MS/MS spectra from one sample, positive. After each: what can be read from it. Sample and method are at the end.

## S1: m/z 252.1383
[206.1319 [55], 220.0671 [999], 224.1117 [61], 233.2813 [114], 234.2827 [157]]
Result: The ion is C17H18NO+. This scan alone may not settle the call. Much of the strong signal is not assigned to this ion. RT 624 s.

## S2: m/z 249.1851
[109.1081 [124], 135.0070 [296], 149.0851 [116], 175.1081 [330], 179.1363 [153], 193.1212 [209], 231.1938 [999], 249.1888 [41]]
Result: The ion is C16H25O2+. This scan alone may not settle the call. Much of the strong signal is not assigned to this ion. RT 634 s.

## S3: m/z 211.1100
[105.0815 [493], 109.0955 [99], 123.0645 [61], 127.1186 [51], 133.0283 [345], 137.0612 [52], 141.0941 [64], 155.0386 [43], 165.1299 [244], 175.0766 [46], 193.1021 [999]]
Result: Ion formula probably C15H15O+. This scan alone may not settle the call. RT 682 s.

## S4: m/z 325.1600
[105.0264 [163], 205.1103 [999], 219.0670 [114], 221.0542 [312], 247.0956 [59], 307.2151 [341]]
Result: The ion is C24H21O+. This scan alone may not settle the call. Much of the strong signal is not assigned to this ion. RT 643 s.

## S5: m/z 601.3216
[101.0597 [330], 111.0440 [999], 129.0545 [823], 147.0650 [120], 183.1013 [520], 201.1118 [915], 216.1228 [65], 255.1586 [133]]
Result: Likely (AA-BD)3 cyclic, O=C1CCCCC(=O)OCCCCOC(=O)CCCCC(=O)OCCCCOC(=O)CCCCC(=O)OCCCCO1 (C30H48O12, [M+H]+). Confidence 0.81. RT 606 s.
Peak formulas, by exact mass: 101.0597: C5H9O2+; 111.0440: C6H7O2+; 129.0545: C6H9O3+; 147.0650: C6H11O4+; 183.1013: C10H15O3+; 201.1118: C10H17O4+; 255.1586: C14H23O4+
Chance of each structure for C30H48O12 [M+H]+: (AA-BD)3 cyclic, O=C1CCCCC(=O)OCCCCOC(=O)CCCCC(=O)OCCCCOC(=O)CCCCC(=O)OCCCCO1, p=81%; none of these, p=19%

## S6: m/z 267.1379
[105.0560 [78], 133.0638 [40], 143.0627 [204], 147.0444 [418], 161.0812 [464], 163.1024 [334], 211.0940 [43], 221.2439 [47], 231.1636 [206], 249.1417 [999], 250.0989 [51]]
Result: The ion is C18H19O2+. This scan alone may not settle the call. Much of the strong signal is not assigned to this ion. RT 674 s.

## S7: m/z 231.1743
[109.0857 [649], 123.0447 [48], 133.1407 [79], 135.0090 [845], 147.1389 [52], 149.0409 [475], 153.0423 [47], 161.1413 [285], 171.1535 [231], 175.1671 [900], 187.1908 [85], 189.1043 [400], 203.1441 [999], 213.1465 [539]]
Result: The ion is C16H23O+. This scan alone may not settle the call. Much of the strong signal is not assigned to this ion. RT 605 s.

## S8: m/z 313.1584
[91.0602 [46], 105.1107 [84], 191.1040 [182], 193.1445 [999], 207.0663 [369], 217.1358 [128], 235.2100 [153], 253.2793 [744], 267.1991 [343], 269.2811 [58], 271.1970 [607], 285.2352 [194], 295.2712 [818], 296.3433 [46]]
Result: The ion is C23H21O+. This scan alone may not settle the call. Much of the strong signal is not assigned to this ion. RT 661 s.

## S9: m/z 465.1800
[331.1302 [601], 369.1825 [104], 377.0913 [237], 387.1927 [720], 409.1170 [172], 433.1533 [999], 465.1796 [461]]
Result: Precursor loses CH4O to 433.1533, C4H8 to 409.1170. Candidate ion formulas, none certain: C20H35O8P2+ (96% of fragment height); C21H29N4O6S+ (93% of fragment height). The first would be C20H34O8P2 as [M+H]+. Assuming C20H35O8P2+: assigned ions: 433.1533 C19H31O7P2+, 409.1170 C16H27O8P2+, 377.0913 C15H23O7P2+, 369.1825 C19H30O5P+. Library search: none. RT 602 s.

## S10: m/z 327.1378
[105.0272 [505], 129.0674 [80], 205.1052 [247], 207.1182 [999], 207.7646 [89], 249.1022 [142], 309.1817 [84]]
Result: The ion is C23H19O2+. This scan alone may not settle the call. RT 672 s.

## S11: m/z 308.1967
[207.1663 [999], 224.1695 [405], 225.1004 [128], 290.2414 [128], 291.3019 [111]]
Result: Ion formula probably C16H26N3O3+. This scan alone may not settle the call. Much of the strong signal is not assigned to this ion. RT 669 s.

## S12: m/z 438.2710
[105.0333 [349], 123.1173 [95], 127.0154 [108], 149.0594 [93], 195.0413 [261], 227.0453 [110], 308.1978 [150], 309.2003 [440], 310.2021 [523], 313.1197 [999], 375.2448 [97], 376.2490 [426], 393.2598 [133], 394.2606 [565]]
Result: By mass alone: 123.1173 C9H15+. No confident formula. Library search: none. RT 698 s.

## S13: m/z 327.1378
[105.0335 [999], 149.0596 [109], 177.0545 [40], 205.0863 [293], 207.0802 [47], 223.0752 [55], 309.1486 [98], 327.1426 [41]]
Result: Candidate ion formulas, none certain: C15H23N2O4S+ (85% of fragment height). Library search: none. RT 613 s.

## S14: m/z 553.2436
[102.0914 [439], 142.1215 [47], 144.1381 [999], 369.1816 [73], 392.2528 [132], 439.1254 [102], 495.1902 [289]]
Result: Ion formula probably C32H33N4O5+. Confidence 0.62. RT 693 s.
Peak formulas, by exact mass: 102.0914: C5H12NO+; 144.1381: C8H18NO+; 369.1816: C21H25N2O4+ (C11H8N2O lost); 495.1902: C30H27N2O5+ (C2H6N2 lost)

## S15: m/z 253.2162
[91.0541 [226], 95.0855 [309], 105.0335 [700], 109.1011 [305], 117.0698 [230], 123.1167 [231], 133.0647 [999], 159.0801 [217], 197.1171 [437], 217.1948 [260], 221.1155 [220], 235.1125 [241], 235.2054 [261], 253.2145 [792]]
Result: The ion is C16H29O2+. RT 688 s.

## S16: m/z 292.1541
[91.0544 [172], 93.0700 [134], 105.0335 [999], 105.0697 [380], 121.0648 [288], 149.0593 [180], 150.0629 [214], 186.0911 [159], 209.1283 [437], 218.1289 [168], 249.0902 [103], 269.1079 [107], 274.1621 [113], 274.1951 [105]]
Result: By mass alone: 105.0697 C8H9+, 93.0700 C7H9+, 91.0544 C7H7+. Commonly read as 91.0544 (benzyl or tropylium), though other structures fit. No confident formula. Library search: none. RT 601 s.

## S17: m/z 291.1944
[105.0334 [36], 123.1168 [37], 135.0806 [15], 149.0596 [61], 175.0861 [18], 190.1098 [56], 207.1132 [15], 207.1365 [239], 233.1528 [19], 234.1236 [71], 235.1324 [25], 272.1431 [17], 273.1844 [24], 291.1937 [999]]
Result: Ion formula probably C18H27O3+. This spectrum alone may not be enough to confirm it. RT 695 s.

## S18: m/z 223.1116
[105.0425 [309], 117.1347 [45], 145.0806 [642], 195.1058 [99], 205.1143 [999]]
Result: The ion is C16H15O+. This scan alone may not settle the call. Much of the strong signal is not assigned to this ion. RT 652 s.

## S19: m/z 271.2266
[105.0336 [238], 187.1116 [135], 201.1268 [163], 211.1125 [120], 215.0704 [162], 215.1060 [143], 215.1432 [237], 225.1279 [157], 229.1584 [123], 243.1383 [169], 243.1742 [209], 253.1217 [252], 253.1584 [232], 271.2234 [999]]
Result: No confident formula. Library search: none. RT 645 s.

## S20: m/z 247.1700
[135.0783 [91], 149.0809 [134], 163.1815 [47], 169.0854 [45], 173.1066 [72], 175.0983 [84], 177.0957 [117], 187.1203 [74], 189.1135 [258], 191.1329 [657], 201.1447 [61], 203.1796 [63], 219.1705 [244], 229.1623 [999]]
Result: The ion is C16H23O2+. This scan alone may not settle the call. Much of the strong signal is not assigned to this ion. RT 653 s.

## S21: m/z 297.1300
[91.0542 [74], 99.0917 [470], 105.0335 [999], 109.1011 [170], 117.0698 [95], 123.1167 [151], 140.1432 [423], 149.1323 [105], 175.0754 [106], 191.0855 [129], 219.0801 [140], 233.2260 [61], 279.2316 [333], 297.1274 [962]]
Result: By mass alone: 123.1167 C9H15+, 117.0698 C9H9+, 109.1011 C8H13+, 99.0917 C5H11N2+, 91.0542 C7H7+. Candidate ion formulas, none certain: C10H21N2O8+ (65% of fragment height). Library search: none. RT 685 s.

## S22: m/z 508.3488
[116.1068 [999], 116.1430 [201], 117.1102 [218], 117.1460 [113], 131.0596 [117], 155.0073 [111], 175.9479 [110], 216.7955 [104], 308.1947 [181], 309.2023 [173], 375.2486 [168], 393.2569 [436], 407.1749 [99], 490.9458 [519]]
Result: By mass alone: 131.0596 C8H7N2+, 116.1430 C7H18N+. No confident formula. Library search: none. RT 694 s.

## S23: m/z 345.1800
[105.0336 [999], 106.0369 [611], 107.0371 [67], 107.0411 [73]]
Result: Ion formula probably C19H25N2O4+. Another ion of the same compound would help confirm this. Confidence 0.59. RT 654 s.
Peak formulas, by exact mass: 105.0336: C7H5O+

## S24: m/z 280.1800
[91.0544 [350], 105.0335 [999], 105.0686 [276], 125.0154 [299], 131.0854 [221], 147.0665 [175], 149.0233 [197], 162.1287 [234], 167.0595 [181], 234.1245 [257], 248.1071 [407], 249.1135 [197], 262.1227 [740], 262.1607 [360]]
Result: By mass alone: 131.0854 C10H11+, 91.0544 C7H7+. Commonly read as 91.0544 (benzyl or tropylium), though other structures fit. No confident formula. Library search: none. RT 626 s.

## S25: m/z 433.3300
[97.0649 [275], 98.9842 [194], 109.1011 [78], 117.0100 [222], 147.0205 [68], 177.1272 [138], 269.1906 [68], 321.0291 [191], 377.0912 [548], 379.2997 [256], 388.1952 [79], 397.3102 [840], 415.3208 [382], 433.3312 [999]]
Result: Ion formula probably C27H45O4+. Confidence 0.63. RT 629 s.
Peak formulas, by exact mass: 97.0649: C6H9O+; 109.1011: C8H13+; 177.1272: C12H17O+; 379.2997: C27H39O+ (3 H2O lost); 397.3102: C27H41O2+ (2 H2O lost); 415.3208: C27H43O3+ (H2O lost); 433.3312: C27H45O4+ precursor

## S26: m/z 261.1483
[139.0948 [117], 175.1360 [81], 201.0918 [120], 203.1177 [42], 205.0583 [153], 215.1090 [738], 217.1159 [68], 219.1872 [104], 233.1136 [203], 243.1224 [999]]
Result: The ion is C16H21O3+. This scan alone may not settle the call. Much of the strong signal is not assigned to this ion. RT 659 s.

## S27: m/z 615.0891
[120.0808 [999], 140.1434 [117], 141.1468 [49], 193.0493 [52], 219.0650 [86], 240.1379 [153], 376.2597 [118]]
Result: By mass alone: 140.1434 C9H18N+, 120.0808 C8H10N+. Commonly read as 120.0808 (phenylalanine immonium), though other structures fit. No confident formula. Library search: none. RT 631 s.

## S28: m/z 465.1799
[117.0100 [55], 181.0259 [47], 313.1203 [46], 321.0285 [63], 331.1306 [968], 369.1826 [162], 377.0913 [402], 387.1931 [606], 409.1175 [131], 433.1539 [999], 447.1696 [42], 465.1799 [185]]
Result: Precursor loses CH4O to 433.1539, C4H8 to 409.1175. No confident formula. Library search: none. RT 667 s.

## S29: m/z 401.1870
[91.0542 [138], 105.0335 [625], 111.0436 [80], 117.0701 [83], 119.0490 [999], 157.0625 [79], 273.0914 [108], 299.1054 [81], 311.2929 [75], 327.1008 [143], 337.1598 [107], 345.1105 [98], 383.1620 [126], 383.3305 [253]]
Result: By mass alone: 117.0701 C9H9+, 91.0542 C7H7+. No confident formula. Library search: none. RT 657 s.

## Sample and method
Organism or sample type: Homo sapiens
Instrument: LTQ Orbitrap Velos
Treatment: icMERS-CoV infection
Extract: MPLEx chloroform/methanol, lipid phase
Method: lipidomics, positive mode, LC-MS/MS, LTQ Orbitrap Velos
Time: 12 h
Material: primary human airway epithelial cells
Data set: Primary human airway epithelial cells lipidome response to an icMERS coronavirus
